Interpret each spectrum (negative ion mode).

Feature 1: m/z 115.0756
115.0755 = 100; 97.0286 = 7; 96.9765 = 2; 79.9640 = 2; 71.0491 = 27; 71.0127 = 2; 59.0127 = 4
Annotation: Precursor loses C4H8 to 59.0127. Formula candidates: C6H11O2-, score 0.63. The first would be C6H12O2 as [M-H]-. Under C6H11O2-: main product ions: 71.0491 C4H7O-, 71.0127 C3H3O2-, 59.0127 C2H3O2-. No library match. RT 23.3 min. Collision energy 35.

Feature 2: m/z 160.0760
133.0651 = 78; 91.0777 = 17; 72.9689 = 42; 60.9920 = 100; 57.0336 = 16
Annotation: Precursor loses HCN to 133.0651. Fragments with one fitting formula: 91.0777 C4H11O2-. No formula scored well. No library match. RT 23.4 min. Collision energy 35.

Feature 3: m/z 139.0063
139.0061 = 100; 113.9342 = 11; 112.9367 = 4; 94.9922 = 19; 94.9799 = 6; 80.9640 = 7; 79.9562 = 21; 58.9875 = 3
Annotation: Likely inorganic or metal-containing ion. RT 23.4 min. Collision energy 35.

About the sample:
Organism: Mus musculus
Instrument: Thermo Q Exactive Orbitrap
Material: primary NK cells from spleen
Treatment: IL-2 and IL-15 stimulation
Dataset: Primary human and mouse NK cell metabolomics
Repository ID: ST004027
